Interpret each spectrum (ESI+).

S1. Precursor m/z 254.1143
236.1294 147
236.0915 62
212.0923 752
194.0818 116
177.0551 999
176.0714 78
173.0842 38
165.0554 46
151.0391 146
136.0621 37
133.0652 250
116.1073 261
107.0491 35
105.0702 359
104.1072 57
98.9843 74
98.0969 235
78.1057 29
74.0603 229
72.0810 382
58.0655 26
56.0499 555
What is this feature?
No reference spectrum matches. Formula candidates: C11H16N3O4+ (score 0.75, explains 87%). Under C11H16N3O4+: main product ions: 212.0923 C10H14NO4+, 194.0818 C10H12NO3+, 177.0551 C10H9O3+, 176.0714 C10H10NO2+, 165.0554 C9H9O3+, 151.0391 C8H7O3+, 133.0652 C9H9O+, 105.0702 C8H9+, 98.0969 C6H12N+, 74.0603 C3H8NO+, 72.0810 C4H10N+, 56.0499 C3H6N+. It comes off at 4.6 min.

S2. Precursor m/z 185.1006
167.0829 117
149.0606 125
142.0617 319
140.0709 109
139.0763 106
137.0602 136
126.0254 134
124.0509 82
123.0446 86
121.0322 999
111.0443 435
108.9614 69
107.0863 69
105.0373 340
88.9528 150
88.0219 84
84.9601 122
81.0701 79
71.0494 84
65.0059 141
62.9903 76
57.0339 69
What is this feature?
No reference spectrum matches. No confident formula. Low-mass fragments fit 107.0863 C8H11+, 81.0701 C6H9+, 71.0494 C4H7O+, 57.0339 C3H5O+. It comes off at 4.6 min.

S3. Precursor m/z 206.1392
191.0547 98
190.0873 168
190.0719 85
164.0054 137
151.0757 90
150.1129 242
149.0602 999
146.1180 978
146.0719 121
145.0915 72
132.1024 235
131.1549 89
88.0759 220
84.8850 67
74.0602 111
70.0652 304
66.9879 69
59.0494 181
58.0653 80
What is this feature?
Ion C9H20NO4+, likely [M+H]+ of C9H19NO4; structure open. (p = 0.72). It comes off at 4.6 min.
Annotated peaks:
- 150.1129 C6H16NO3+ (loss of C3H4O)
- 146.1180 C7H16NO2+ (loss of C2H4O2)
- 132.1024 C6H14NO2+ (loss of C3H6O2)
- 88.0759 C4H10NO+
- 74.0602 C3H8NO+
- 70.0652 C4H8N+
- 59.0494 C3H7O+
- 58.0653 C3H8N+

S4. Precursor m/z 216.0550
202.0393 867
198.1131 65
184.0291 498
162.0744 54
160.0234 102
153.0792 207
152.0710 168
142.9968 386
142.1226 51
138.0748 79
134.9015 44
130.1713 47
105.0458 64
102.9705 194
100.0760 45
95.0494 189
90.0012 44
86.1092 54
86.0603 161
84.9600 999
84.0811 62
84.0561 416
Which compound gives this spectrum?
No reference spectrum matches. No confident formula. Mass differences fit CH4O to 184.0291. Low-mass fragments fit 152.0710 C8H10NO2+, 95.0494 C6H7O+, 86.0603 C4H8NO+, 84.0811 C5H10N+, 84.0561 C3H6N3+. It comes off at 4.7 min.

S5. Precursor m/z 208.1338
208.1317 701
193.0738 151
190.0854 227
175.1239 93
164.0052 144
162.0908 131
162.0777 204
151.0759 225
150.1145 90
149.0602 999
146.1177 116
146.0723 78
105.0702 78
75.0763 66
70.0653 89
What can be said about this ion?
Ion formula probably C12H18NO2+. (p = 0.85). It comes off at 4.8 min.
Annotated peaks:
- 208.1317 C12H18NO2+ (precursor)
- 151.0759 C9H11O2+ (loss of C3H7N)
- 149.0602 C9H9O2+ (loss of C3H9N)
- 105.0702 C8H9+
- 70.0653 C4H8N+

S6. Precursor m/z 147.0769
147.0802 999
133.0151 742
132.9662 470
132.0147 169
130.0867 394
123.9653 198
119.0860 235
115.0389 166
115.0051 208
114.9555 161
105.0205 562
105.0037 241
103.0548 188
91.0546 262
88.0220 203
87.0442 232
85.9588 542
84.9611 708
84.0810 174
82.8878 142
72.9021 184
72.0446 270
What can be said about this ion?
Ion formula probably C5H11N2O3+. It comes off at 4.8 min.

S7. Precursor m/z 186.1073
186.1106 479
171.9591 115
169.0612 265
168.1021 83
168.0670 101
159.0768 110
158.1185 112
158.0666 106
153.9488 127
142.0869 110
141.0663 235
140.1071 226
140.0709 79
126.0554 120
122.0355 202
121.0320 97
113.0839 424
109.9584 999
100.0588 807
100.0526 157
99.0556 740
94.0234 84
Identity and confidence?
Ion formula probably C7H13N4O2+. The selected precursor is its M+1 isotope peak. It comes off at 4.8 min.

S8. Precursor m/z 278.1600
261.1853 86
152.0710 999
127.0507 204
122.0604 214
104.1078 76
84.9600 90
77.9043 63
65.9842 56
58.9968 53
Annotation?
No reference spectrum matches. Formula candidates: C12H24NO6+ (score 0.08, explains 42%). Low-mass fragments fit 127.0507 C5H7N2O2+. It comes off at 4.9 min.

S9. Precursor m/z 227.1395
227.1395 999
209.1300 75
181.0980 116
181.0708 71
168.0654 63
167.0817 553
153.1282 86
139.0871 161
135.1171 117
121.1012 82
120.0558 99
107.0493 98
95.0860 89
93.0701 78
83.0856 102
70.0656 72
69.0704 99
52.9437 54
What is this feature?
[M+H]+ of C11H18N2O3, probably Amobarbital, CCC1(CCC(C)C)C(=O)N=C(O)NC1=O. (p = 0.73). It comes off at 5.0 min.
Possible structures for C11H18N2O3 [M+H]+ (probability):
- Amobarbital, CCC1(CCC(C)C)C(=O)N=C(O)NC1=O, p=0.73
- none of these, p=0.27
Annotated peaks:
- 227.1395 C11H19N2O3+ (precursor)
- 209.1300 C11H17N2O2+ (loss of H2O)
- 181.0980 C9H13N2O2+ (loss of C2H6O)
- 168.0654 C8H10NO3+ (loss of C3H9N)
- 167.0817 C8H11N2O2+ (loss of C3H8O)
- 153.1282 C10H17O+ (loss of CH2N2O2)
- 139.0871 C7H11N2O+ (loss of C4H8O2)
- 135.1171 C10H15+ (loss of CH4N2O3)
- 121.1012 C9H13+
- 107.0493 C7H7O+
- 95.0860 C7H11+
- 93.0701 C7H9+
- 83.0856 C6H11+
- 70.0656 C4H8N+
- 69.0704 C5H9+

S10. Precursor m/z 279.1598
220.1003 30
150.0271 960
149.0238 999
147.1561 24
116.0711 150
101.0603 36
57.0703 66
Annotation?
Ion C16H23O4+, likely [M+H]+ of C16H22O4; structure open. Some main peaks are unassigned, so the spectrum may be mixed. It comes off at 5.0 min.

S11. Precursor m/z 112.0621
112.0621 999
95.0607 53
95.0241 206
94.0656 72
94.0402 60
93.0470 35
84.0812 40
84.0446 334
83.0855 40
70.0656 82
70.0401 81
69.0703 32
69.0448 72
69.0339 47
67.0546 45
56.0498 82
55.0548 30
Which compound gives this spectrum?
Composition C3H6N5+; not identified further. It comes off at 5.0 min.

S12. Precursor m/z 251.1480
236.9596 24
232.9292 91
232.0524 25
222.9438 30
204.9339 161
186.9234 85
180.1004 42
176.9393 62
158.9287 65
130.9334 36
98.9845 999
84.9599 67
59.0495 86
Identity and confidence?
Reads as inorganic or metal-containing ion. (p = 0.80). It comes off at 5.1 min.

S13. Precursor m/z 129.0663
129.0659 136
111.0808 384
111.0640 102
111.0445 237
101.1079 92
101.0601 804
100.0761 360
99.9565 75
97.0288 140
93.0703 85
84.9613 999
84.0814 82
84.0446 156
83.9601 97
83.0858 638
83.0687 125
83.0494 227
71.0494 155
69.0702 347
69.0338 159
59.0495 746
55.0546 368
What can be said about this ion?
Composition C5H9N2O2+; not identified further. It comes off at 5.1 min.

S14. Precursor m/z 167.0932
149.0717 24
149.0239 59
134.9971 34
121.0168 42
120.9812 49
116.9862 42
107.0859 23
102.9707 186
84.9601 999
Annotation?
Ion formula probably C7H11N4O+. This ion alone may not settle the call. Some main peaks are unassigned, so the spectrum may be mixed. It comes off at 5.1 min.

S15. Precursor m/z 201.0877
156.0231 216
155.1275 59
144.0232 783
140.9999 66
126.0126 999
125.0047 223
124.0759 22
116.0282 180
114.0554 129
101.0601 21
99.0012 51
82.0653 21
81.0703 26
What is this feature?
Composition C8H13N2O4+; not identified further. A better scan would help confirm this. Some main peaks are unassigned, so the spectrum may be mixed. It comes off at 5.1 min.

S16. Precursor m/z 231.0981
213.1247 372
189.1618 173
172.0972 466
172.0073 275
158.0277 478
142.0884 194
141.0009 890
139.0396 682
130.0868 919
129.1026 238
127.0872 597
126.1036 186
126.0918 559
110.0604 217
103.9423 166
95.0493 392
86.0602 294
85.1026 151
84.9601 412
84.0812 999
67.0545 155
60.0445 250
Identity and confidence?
Composition C9H15N2O5+; not identified further. A better scan would help confirm this. (p = 0.95). It comes off at 5.1 min.
Annotated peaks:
- 172.0972 C8H14NO3+ (loss of CHNO2)
- 139.0396 C7H7O3+ (loss of C2H8N2O2)
- 130.0868 C6H12NO2+
- 129.1026 C6H13N2O+
- 127.0872 C6H11N2O+
- 126.0918 C7H12NO+
- 110.0604 C6H8NO+
- 95.0493 C6H7O+
- 86.0602 C4H8NO+
- 84.0812 C5H10N+
- 67.0545 C5H7+
- 60.0445 C2H6NO+

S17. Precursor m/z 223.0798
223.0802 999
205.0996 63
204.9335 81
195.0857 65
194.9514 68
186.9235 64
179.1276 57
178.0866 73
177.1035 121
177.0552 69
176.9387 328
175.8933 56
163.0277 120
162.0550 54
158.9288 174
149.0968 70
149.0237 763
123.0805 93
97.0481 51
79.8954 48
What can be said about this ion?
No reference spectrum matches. No confident formula. Low-mass fragments fit 149.0968 C10H13O+, 123.0805 C8H11O+. It comes off at 5.1 min.

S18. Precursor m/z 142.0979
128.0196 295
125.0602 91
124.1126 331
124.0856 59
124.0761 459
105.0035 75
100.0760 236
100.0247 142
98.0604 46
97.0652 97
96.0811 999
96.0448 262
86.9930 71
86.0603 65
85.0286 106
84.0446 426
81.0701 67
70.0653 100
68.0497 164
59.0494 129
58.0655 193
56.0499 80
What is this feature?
Ion C6H12N3O+, likely [M+H]+ of C6H11N3O; structure open. It comes off at 5.2 min.

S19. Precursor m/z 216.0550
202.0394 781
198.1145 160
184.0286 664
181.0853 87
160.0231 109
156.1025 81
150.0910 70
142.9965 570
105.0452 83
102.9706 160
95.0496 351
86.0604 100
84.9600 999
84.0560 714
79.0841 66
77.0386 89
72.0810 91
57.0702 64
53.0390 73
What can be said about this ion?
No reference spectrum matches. No confident formula. Mass differences fit CH4O to 184.0286. Low-mass fragments fit 105.0452 C6H5N2+, 95.0496 C6H7O+, 86.0604 C4H8NO+, 84.0560 C3H6N3+, 77.0386 C6H5+, 72.0810 C4H10N+, 57.0702 C4H9+, 53.0390 C4H5+. It comes off at 5.2 min.

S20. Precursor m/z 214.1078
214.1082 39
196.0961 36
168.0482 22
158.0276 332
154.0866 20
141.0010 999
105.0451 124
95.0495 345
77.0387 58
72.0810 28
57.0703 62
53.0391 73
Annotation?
Ion formula probably C10H16NO4+. This spectrum alone may not be enough to confirm it. Some main peaks are unassigned, so the spectrum may be mixed. It comes off at 5.2 min.

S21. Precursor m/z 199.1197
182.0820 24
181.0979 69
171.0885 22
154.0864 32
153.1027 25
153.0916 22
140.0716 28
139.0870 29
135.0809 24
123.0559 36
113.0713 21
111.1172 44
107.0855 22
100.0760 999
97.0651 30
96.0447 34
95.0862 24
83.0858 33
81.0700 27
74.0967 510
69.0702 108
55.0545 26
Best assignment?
Ion C8H15N4O2+, likely [M+H]+ of C8H14N4O2; structure open. (p = 0.87). It comes off at 5.2 min.
Annotated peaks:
- 100.0760 C5H10NO+ (loss of C3H5N3O)
- 74.0967 C4H12N+
- 69.0702 C5H9+

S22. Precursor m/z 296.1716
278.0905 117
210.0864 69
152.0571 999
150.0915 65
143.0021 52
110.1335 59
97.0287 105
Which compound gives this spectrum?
Ion formula probably C12H26NO7+. A better scan would help confirm this. Some main peaks are unassigned, so the spectrum may be mixed. It comes off at 5.2 min.

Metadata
Instrument: Q Exactive
Preparation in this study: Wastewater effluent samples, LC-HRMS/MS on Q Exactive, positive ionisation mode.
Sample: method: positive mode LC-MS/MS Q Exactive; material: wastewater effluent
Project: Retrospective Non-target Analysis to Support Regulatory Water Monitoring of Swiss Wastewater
Keywords: wastewater, wastewater effluent
